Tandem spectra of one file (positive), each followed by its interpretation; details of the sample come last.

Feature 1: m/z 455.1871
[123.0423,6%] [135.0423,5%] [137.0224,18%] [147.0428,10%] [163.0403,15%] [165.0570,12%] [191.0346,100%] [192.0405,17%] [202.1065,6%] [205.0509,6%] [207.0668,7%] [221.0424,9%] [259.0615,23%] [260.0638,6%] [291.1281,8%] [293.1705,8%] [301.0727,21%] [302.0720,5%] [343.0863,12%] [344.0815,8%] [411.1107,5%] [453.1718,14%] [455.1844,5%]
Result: Ion formula probably C20H32NaO10+. A better scan would help confirm this. It comes off at 3.8 min.

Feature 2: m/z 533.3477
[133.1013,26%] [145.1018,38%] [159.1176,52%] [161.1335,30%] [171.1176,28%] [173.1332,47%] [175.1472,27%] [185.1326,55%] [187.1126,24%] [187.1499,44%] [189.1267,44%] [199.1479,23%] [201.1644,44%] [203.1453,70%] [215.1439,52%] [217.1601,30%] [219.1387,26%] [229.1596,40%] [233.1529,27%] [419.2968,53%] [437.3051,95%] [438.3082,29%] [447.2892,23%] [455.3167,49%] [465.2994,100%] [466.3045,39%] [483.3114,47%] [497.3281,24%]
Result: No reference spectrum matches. Formula: undetermined. By mass alone: 133.1013 C10H13+. It comes off at 5.0 min.

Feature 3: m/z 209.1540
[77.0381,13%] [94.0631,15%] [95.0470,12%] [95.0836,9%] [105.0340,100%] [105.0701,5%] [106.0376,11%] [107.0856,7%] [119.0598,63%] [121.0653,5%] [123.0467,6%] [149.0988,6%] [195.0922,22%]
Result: Likely formula C13H20O2 ([M+H]+, ion C13H21O2+). Much of the strong signal is not assigned to this ion. It comes off at 2.8 min.

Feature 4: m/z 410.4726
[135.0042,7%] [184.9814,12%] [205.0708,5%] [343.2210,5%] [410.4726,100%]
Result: Ion formula probably C28H60N+. It comes off at 11.8 min.

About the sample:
Sample origin: Malus domestica
MS platform: maXis
Preparation in this study: Methanol-water or ethanol-water extraction with internal standards (sulfa drugs); C18 reversed-phase UHPLC, Bruker maXis Impact QTOF, positive electrospray, LC-MS/MS.
Study design: Metabolic profiling of apple cider and apple skin from four apple varieties (Fuji, Ribston Pippin, Newtown Pippin, Granny ). Samples were extracted with alcohol-water mixtures and analysed by LC-MS/MS. Solvent blanks and standard mixes serve as controls.
Extract: ethanol-water (9:1)
Method: maXis Impact HD, C18, positive
Strain: Granny
Material: apple cider
MassIVE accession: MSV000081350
